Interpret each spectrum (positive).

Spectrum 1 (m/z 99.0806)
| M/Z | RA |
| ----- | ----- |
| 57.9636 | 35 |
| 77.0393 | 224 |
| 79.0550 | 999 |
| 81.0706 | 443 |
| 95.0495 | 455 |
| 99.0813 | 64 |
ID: C6H11O+; most likely C6H10O as [M+H]+. No structure assigned. RT = 3.1 min

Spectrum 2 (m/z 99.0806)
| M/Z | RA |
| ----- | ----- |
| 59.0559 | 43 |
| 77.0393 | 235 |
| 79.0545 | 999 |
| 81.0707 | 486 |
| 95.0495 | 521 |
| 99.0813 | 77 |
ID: C6H11O+; most likely C6H10O as [M+H]+. No structure assigned. RT = 2.9 min

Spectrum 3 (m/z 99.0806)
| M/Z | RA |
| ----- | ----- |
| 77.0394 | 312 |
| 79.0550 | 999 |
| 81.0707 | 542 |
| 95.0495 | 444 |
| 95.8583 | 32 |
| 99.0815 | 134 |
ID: C6H11O+; most likely C6H10O as [M+H]+. No structure assigned. RT = 2.7 min

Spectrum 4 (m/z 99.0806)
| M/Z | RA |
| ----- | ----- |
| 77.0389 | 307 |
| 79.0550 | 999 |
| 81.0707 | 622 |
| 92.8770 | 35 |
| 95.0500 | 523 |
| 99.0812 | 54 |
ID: C6H11O+; most likely C6H10O as [M+H]+. No structure assigned. RT = 2.8 min

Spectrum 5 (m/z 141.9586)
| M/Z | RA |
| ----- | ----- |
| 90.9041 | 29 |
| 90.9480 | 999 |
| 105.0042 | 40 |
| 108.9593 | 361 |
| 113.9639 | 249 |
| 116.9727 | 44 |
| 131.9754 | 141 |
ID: Likely inorganic or metal-containing ion. (p = 0.80). RT = 2.6 min

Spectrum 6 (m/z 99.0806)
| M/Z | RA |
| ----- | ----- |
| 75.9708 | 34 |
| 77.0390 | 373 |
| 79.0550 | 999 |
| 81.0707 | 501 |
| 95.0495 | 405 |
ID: C6H11O+; most likely C6H10O as [M+H]+. No structure assigned. RT = 2.5 min

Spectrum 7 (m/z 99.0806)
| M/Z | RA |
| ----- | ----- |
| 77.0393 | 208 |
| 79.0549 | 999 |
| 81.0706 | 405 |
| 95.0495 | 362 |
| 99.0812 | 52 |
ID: C6H11O+; most likely C6H10O as [M+H]+. No structure assigned. RT = 2.6 min

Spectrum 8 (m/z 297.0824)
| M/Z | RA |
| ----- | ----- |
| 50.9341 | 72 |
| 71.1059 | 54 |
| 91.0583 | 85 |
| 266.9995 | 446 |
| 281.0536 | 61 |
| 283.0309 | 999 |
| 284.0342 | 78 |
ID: Reads as iron adduct ion (FeC10H25O4S+). (p = 0.68). RT = 3.0 min

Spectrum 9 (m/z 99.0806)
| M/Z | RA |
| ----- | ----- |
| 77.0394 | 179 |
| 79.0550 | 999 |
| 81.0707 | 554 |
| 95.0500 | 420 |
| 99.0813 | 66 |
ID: C6H11O+; most likely C6H10O as [M+H]+. No structure assigned. RT = 3.0 min

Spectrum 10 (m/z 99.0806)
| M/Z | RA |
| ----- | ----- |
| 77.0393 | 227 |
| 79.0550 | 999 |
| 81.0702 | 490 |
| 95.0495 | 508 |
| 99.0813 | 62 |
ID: C6H11O+; most likely C6H10O as [M+H]+. No structure assigned. RT = 2.4 min

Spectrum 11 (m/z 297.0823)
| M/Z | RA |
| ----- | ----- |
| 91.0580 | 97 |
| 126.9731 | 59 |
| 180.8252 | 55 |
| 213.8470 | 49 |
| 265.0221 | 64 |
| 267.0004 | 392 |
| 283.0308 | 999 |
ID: Reads as iron adduct ion (FeC10H25O4S+). (p = 0.68). RT = 2.7 min

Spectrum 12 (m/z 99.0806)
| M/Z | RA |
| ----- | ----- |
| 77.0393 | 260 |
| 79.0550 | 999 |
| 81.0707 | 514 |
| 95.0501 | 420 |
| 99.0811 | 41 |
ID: C6H11O+; most likely C6H10O as [M+H]+. No structure assigned. RT = 2.6 min

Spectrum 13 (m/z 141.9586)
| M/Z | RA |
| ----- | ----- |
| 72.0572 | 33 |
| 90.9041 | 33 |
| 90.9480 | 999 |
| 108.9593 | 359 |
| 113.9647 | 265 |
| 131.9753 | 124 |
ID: Likely inorganic or metal-containing ion. (p = 0.80). RT = 2.6 min

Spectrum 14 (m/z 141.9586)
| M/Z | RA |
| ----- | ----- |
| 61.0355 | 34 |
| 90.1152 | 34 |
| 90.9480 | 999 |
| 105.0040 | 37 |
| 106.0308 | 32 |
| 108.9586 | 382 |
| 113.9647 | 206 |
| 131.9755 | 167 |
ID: Likely inorganic or metal-containing ion. (p = 0.80). RT = 2.8 min

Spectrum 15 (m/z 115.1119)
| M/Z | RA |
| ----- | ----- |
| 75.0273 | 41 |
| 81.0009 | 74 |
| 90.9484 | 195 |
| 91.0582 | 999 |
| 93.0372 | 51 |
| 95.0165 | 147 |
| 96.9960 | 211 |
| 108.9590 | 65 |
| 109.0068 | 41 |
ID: Best ion formula, uncertain: C7H15O+. The call may need more than this one scan. Much of the strong signal is not assigned to this ion. RT = 2.7 min

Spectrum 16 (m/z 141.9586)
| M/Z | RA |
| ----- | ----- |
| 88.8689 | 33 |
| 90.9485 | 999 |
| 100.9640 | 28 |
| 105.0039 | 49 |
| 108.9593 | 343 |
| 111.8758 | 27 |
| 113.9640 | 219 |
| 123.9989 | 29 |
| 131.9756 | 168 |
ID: Likely inorganic or metal-containing ion. (p = 0.80). RT = 2.5 min

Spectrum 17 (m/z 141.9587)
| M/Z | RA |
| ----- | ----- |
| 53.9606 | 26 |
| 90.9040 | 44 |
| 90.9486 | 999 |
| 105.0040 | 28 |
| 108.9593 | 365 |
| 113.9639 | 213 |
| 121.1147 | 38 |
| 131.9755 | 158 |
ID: Likely inorganic or metal-containing ion. (p = 0.80). RT = 2.9 min

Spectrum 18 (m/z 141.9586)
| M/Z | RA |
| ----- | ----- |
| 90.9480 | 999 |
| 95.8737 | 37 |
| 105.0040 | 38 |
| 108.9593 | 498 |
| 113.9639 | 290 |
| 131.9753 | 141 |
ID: Likely inorganic or metal-containing ion. (p = 0.80). RT = 3.1 min

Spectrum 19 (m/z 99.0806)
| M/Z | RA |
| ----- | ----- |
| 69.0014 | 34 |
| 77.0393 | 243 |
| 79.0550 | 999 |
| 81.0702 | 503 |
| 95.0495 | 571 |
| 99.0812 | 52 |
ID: C6H11O+; most likely C6H10O as [M+H]+. No structure assigned. RT = 3.0 min

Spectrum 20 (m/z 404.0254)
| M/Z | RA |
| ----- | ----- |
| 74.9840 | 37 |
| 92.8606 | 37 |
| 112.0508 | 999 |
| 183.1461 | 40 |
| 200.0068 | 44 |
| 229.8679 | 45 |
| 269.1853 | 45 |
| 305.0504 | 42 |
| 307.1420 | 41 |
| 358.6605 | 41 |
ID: Tentatively Cytidine 5'-diphosphate, N=c1ccn(C2OC(COP(=O)(O)OP(=O)(O)O)C(O)C2O)c(O)n1 (C9H15N3O11P2, [M+H]+). (p = 0.61). RT = 2.5 min.
Structure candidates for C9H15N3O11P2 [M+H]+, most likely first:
  Cytidine 5'-diphosphate, N=c1ccn(C2OC(COP(=O)(O)OP(=O)(O)O)C(O)C2O)c(O)n1, p=0.61
  Nc1ccn(C2OC(C(O)P(=O)(O)O)C(OP(=O)(O)O)C2O)c(=O)n1, p=0.04
  something else, p=0.35
Assigned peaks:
  112.0508 = C4H6N3O+

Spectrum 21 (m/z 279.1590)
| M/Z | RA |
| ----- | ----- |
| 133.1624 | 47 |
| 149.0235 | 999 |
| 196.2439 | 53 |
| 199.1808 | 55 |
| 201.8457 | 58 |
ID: C16H23O4+; most likely C16H22O4 as [M+H]+. No structure assigned. (p = 0.84). RT = 2.8 min.
Structure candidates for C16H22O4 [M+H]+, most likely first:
  Dibutyl phthalate, CCCCOC(=O)c1ccccc1C(=O)OCCCC, p=0.30
  Diisobutyl phthalate, CC(C)COC(=O)c1ccccc1C(=O)OCC(C)C, p=0.07
  Octyl hydrogen phthalate, CCCCCCCCOC(=O)c1ccccc1C(=O)O, p=0.06
  something else, p=0.57
Assigned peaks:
  149.0235 = C8H5O3+

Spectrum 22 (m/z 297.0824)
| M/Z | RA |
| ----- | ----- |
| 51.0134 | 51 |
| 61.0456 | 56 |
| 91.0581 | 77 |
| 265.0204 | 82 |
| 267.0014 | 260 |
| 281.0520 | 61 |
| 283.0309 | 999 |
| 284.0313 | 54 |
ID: Reads as iron adduct ion (FeC10H25O4S+). (p = 0.68). RT = 2.6 min

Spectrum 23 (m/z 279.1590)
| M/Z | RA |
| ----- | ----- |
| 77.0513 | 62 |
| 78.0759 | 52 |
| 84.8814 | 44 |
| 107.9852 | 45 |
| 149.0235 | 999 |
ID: C16H23O4+; most likely C16H22O4 as [M+H]+. No structure assigned. Class: Benzene and substituted derivatives. (p = 0.84). RT = 2.5 min.
Structure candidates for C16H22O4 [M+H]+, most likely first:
  Diisobutyl phthalate, CC(C)COC(=O)c1ccccc1C(=O)OCC(C)C, p=0.30
  Dibutyl phthalate, CCCCOC(=O)c1ccccc1C(=O)OCCCC, p=0.07
  Octyl hydrogen phthalate, CCCCCCCCOC(=O)c1ccccc1C(=O)O, p=0.06
  something else, p=0.57
Assigned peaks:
  149.0235 = C8H5O3+

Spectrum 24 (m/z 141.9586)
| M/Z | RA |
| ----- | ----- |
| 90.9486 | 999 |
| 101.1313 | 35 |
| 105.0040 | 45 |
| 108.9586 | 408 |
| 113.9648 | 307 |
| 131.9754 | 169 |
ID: Likely inorganic or metal-containing ion. (p = 0.80). RT = 2.7 min

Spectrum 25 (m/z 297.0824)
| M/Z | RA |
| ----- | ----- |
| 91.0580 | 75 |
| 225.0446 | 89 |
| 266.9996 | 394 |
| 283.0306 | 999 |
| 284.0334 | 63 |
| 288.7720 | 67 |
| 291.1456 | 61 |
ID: Reads as iron adduct ion (FeC10H25O4S+). (p = 0.68). RT = 2.9 min

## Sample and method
Acquired on: Thermo Fusion
Material: metabolite standards
Run type: standard
Dataset: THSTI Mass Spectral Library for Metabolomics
Tags: metabolomics, standards
